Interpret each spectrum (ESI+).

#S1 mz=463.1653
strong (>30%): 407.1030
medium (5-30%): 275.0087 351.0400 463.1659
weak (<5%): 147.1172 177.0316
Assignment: Precursor loses C4H8 to 407.1030. Ranked ion formulas (unconfirmed): C29H23N2O4+, score 0.27. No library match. RT 4.2 min.

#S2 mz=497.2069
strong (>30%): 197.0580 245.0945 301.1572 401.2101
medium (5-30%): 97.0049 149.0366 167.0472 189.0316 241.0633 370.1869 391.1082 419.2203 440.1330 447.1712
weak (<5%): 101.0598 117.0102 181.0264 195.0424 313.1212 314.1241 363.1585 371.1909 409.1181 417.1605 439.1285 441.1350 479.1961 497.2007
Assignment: Best ion formula, uncertain: C21H39O9P2+. RT 4.3 min.
Assigned peaks: m/z 447.1712 C20H33O7P2+ loss of CH6O2 | m/z 401.2101 C20H34O6P+ loss of CH5O3P | m/z 301.1572 C15H26O4P+ loss of C6H13O5P | m/z 245.0945 C11H18O4P+ | m/z 241.0633 C11H14O4P+ | m/z 197.0580 C6H14O5P+ | m/z 189.0316 C7H10O4P+ | m/z 167.0472 C5H12O4P+ | m/z 149.0366 C5H10O3P+ | m/z 97.0049 CH6O3P+

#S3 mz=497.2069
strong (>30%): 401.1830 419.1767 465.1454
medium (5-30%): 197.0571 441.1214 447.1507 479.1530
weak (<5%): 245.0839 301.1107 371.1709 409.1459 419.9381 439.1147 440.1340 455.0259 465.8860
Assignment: Best ion formula, uncertain: C25H30ClN6O3+. This scan alone may not settle the call. RT 4.3 min.

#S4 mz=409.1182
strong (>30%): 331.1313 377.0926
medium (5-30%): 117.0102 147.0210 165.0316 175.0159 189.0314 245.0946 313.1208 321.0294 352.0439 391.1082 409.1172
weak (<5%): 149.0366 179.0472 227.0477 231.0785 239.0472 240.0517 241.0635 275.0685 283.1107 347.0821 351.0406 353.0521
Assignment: Reads as metal adduct ion. RT 4.3 min.

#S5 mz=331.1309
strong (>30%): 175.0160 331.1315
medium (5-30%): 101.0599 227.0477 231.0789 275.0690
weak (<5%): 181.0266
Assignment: Best ion formula, uncertain: C15H24O6P+. RT 4.3 min.
Assigned peaks: m/z 331.1315 precursor | m/z 275.0690 C11H16O6P+ loss of C4H8 | m/z 231.0789 C10H16O4P+ loss of C5H8O2 | m/z 227.0477 C10H12O4P+ loss of C5H12O2 | m/z 175.0160 C6H8O4P+ loss of C9H16O2 | m/z 101.0599 C5H9O2+
Possible structures for C15H23O6P [M+H]+ (probability): CCCCOP(=O)(OCC1(CO)COC1)Oc1ccccc1 (in silico) (15%) | not listed (85%)

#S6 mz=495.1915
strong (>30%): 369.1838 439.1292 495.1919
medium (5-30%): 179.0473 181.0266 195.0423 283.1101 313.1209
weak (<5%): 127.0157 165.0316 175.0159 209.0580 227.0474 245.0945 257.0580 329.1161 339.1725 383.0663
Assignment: Precursor loses C4H8 to 439.1292. Ranked ion formulas (unconfirmed): C21H37O9P2+, score 0.82. The first would be C21H36O9P2 as [M+H]+. Under C21H37O9P2+: assigned ions: 439.1292 C17H29O9P2+, 383.0663 C13H21O9P2+, 369.1838 C19H30O5P+, 313.1209 C15H22O5P+, 283.1101 C14H20O4P+, 209.0580 C7H14O5P+, 195.0423 C6H12O5P+, 181.0266 C5H10O5P+, 179.0473 C6H12O4P+, 127.0157 C2H8O4P+. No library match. RT 4.3 min.

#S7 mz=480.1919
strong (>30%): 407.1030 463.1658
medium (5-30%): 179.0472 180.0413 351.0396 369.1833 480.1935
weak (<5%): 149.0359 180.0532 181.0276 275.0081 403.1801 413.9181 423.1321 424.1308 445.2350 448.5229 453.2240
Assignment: Precursor loses NH3 to 463.1658. No formula scored well. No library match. RT 4.3 min.

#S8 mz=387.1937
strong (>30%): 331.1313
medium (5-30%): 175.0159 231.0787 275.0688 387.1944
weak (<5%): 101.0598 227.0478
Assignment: Precursor loses C4H8 to 331.1313. Ranked ion formulas (unconfirmed): C19H32O6P+, score 0.53. The first would be C19H31O6P as [M+H]+. Under C19H32O6P+: fragment formulas: 331.1313 C15H24O6P+, 275.0688 C11H16O6P+, 231.0787 C10H16O4P+, 175.0159 C6H8O4P+. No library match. RT 4.4 min.

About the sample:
Source: Homo sapiens
Acquired on: LTQ Velos ETD
Sample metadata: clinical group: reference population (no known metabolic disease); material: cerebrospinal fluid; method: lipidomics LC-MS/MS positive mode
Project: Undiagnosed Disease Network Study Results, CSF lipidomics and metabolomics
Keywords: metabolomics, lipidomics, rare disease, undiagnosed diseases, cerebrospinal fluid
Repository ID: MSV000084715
